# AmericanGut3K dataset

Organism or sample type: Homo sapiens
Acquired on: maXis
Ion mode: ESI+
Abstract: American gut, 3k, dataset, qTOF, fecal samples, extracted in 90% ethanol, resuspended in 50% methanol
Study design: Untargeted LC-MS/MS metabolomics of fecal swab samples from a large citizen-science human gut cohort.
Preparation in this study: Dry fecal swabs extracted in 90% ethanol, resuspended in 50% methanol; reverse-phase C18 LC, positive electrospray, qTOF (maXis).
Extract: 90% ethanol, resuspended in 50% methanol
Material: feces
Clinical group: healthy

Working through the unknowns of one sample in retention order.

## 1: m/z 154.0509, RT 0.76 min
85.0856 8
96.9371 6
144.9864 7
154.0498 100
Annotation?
Tentative composition C7H8NO3+. This scan alone may not settle the call.

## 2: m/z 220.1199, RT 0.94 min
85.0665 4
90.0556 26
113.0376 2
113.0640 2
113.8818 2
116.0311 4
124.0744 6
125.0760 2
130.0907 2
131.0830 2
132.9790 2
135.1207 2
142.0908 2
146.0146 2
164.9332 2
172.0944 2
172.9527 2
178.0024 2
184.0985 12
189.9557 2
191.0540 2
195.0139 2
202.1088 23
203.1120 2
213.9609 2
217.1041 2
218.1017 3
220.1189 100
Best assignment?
Mass differences fit H2O to 202.1088, 2 H2O to 184.0985. Small ions: 90.0556 C3H8NO2+.

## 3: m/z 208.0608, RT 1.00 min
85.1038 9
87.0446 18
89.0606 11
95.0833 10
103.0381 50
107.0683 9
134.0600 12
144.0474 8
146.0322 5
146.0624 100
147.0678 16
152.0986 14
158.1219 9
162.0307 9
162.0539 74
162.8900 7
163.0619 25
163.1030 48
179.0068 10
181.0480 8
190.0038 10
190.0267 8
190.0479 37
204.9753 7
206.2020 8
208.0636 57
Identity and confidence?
Mass differences fit CH2O2 to 162.0539, C2H2O3 to 134.0600. Small ions: 87.0446 C4H7O2+.

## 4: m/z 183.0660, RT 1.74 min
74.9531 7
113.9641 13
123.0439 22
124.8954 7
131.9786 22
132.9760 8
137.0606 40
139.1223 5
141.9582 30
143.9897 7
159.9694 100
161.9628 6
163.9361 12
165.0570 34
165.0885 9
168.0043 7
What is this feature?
The ion is C9H11O4+. This scan alone may not settle the call. Some main peaks are unassigned, so the spectrum may be mixed.

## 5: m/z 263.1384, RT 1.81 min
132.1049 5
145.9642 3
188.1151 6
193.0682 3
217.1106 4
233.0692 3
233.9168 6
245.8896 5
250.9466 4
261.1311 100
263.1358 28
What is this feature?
Tentative composition C14H19N2O3+. Another ion of the same compound would help confirm this.

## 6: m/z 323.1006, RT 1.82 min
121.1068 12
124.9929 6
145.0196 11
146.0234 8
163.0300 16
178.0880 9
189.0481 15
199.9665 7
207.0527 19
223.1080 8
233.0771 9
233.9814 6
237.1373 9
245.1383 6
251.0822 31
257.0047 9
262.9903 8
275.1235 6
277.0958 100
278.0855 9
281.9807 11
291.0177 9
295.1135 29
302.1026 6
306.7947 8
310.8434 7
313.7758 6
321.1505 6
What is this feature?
Likely formula C18H14N2O4 ([M+H]+, ion C18H15N2O4+). This scan alone may not settle the call.
Fragment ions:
- 207.0527: C10H9NO4+•
- 251.0822: C15H11N2O2+ loss of C3H4O2
- 277.0958: C17H13N2O2+ loss of CH2O2

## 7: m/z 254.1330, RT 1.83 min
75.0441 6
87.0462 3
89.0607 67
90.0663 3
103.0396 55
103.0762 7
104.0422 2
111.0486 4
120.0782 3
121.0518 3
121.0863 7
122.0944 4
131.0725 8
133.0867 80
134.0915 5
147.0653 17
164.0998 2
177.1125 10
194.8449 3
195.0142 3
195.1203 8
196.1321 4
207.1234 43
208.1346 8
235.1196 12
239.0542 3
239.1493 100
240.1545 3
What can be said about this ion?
Small ions: 75.0441 C3H7O2+.

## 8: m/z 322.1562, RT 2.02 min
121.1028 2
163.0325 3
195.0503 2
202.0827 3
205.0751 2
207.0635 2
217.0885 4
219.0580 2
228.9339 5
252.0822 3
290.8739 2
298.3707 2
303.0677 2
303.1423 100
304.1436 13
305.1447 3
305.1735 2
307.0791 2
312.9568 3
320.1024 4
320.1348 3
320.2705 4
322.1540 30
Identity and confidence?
Tentative composition C19H20N3O2+. This scan alone may not settle the call.
